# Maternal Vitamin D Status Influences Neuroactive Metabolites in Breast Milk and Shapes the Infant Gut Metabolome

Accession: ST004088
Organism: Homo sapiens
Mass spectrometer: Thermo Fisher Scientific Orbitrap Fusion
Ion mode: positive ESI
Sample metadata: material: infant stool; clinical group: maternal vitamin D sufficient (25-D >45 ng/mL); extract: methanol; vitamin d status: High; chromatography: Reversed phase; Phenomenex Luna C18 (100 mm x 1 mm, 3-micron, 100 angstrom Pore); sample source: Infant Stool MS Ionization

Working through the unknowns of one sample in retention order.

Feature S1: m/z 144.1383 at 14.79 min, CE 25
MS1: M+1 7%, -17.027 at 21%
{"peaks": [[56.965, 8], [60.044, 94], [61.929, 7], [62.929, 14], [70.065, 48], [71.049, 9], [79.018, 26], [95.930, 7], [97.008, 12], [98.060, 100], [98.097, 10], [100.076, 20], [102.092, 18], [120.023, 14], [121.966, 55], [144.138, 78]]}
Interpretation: Ion C8H18NO+, likely [M+H]+ of C8H17NO; structure open.

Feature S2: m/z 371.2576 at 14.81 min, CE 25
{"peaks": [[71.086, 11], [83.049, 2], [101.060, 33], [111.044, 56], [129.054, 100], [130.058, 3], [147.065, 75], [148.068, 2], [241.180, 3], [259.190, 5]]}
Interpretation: Ion C24H35O3+, likely [M+H-H2O]+ of C24H36O4; structure open. Class: Benzene and substituted derivatives. Another ion of the same compound would help confirm this. Estimated probability 0.75. The spectrum may be mixed.
Peaks: m/z 71.086 C5H11+; m/z 101.060 C5H9O2+; m/z 111.044 C6H7O2+; m/z 129.054 C6H9O3+

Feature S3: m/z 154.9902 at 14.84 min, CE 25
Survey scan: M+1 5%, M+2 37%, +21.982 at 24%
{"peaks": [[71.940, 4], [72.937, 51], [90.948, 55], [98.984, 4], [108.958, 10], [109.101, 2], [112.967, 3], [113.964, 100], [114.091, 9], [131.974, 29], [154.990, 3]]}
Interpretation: Likely inorganic or metal-containing ion. Estimated probability 0.80.

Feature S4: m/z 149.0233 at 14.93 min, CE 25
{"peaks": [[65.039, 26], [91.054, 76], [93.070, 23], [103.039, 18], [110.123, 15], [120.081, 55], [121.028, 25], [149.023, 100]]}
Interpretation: Mass differences fit CO to 121.028. The spectrum may be mixed.

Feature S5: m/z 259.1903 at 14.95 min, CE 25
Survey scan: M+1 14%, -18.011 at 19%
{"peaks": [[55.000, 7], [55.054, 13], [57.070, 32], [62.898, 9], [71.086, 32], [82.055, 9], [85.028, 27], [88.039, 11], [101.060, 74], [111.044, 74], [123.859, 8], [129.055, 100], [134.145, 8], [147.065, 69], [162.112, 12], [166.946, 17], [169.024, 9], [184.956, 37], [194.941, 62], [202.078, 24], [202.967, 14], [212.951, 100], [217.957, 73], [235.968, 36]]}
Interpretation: Ion C14H27O4+, likely [M+H]+ of C14H26O4; structure open. Estimated probability 0.99.
Ranked candidates for C14H26O4 [M+H]+: Mono(2-ethylhexyl) adipate, CCCCC(CC)COC(=O)CCCCC(=O)O (12%); Diisobutyl adipate, CC(C)COC(=O)CCCCC(=O)OCC(C)C (6%); dibutyladipate, CCCCOC(=O)CCCCC(=O)OCCCC (4%); not listed (78%)
Peaks: m/z 55.054 C4H7+; m/z 57.070 C4H9+; m/z 71.086 C5H11+; m/z 85.028 C4H5O2+; m/z 101.060 C5H9O2+; m/z 111.044 C6H7O2+; m/z 129.055 C6H9O3+; m/z 147.065 C6H11O4+

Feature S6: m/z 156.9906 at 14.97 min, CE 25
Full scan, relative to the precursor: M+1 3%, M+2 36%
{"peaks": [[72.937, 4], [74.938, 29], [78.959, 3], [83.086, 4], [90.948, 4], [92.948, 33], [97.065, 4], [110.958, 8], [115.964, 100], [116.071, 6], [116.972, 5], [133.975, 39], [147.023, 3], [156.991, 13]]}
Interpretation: Likely inorganic or metal-containing ion. Estimated probability 0.80.

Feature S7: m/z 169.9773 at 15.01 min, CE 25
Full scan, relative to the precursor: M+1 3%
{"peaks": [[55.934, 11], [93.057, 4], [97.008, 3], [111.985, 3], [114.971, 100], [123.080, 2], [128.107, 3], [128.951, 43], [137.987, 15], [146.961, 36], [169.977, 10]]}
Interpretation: Likely inorganic or metal-containing ion. Estimated probability 0.80.

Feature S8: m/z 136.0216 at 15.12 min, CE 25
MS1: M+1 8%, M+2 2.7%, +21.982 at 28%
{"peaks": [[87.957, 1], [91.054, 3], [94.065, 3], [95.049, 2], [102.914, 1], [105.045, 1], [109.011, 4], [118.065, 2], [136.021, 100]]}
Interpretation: Composition C7H6NS+; not identified further.

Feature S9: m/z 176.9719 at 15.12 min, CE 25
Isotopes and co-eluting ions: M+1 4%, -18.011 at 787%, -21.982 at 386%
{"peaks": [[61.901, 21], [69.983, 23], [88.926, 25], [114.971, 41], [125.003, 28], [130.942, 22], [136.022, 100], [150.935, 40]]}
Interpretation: Likely inorganic or metal-containing ion. Estimated probability 0.65.

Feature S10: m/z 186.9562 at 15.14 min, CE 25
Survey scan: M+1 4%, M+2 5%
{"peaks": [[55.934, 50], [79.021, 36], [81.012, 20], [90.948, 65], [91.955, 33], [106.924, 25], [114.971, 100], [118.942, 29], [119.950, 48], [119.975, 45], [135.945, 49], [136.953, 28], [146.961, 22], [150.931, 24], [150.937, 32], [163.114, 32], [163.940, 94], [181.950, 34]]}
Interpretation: Likely inorganic or metal-containing ion. Estimated probability 0.80.

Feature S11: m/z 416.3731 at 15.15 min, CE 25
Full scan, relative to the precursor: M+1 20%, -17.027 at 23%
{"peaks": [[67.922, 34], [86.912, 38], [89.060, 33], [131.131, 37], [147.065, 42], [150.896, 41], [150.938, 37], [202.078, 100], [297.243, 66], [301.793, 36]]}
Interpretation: Best ion formula, uncertain: C24H50NO4+. Much of the strong signal is not assigned to this ion.

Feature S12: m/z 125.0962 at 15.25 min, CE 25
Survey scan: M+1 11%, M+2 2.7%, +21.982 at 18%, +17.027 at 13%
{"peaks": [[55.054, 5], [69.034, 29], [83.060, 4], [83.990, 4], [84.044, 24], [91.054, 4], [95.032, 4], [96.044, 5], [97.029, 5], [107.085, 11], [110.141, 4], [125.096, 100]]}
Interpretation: Best ion formula, uncertain: C8H13O+. This spectrum alone may not be enough to confirm it. Estimated probability 0.83.
Ranked candidates for C8H12O [M+H]+: 3,5-Dimethyl-2-cyclohexen-1-one, CC1=CC(=O)CC(C)C1 (18%); 3,4,4-Trimethyl-2-cyclopenten-1-one, CC1=CC(=O)CC1(C)C (5%); 3,5,5-trimethyl-2-cyclopenten-1-one, CC1=CC(=O)C(C)(C)C1 (4%); 2-methylhepta-2,5-dien-4-one, CC=CC(=O)C=C(C)C (4%); 3,6-dimethylcyclohex-2-en-1-one, CC1=CC(=O)C(C)CC1 (3%); not listed (66%)
Peaks: m/z 55.054 C4H7+ (loss of C4H6O); m/z 69.034 C4H5O+ (loss of C4H8); m/z 91.054 C7H7+ (loss of CH6O); m/z 107.085 C8H11+ (loss of H2O); m/z 125.096 precursor

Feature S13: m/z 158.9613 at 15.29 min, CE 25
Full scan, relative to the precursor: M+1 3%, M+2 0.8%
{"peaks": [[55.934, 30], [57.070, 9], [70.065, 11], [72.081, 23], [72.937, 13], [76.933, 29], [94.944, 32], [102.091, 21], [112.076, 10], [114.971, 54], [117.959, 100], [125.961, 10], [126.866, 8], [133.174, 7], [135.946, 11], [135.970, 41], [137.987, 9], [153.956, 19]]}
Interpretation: Likely inorganic or metal-containing ion. Estimated probability 0.80.

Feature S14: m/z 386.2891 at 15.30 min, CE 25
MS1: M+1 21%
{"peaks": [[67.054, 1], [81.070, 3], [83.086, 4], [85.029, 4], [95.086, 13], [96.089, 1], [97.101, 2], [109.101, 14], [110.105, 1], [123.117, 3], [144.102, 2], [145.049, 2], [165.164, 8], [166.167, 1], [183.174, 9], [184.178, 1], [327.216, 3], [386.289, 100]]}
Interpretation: Ion C21H40NO5+, likely [M+H]+ of C21H39NO5; structure open. Estimated probability 0.85.
Peaks: m/z 67.054 C5H7+; m/z 81.070 C6H9+; m/z 83.086 C6H11+; m/z 85.029 C4H5O2+; m/z 95.086 C7H11+; m/z 97.101 C7H13+; m/z 109.101 C8H13+; m/z 123.117 C9H15+; m/z 144.102 C7H14NO2+; m/z 145.049 C6H9O4+; m/z 165.164 C12H21+; m/z 183.174 C12H23O+; m/z 327.216 C18H31O5+ (loss of C3H9N); m/z 386.289 precursor

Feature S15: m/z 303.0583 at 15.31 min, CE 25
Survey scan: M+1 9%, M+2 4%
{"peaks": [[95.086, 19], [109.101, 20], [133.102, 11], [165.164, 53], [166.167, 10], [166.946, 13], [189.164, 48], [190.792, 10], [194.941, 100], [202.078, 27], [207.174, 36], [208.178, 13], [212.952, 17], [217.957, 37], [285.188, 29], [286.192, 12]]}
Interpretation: Likely inorganic or metal-containing ion. A better scan would help confirm this. Estimated probability 0.78.

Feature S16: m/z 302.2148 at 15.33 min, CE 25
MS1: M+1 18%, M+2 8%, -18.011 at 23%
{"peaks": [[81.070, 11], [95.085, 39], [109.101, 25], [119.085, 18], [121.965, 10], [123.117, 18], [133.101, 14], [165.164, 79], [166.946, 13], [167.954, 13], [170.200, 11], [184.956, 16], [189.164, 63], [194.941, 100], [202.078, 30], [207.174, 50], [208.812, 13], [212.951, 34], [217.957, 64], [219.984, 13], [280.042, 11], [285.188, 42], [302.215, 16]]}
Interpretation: Mass differences fit NH3 to 285.188. Low-mass fragments fit 165.164 C12H21+, 123.117 C9H15+, 109.101 C8H13+, 95.085 C7H11+, 81.070 C6H9+.
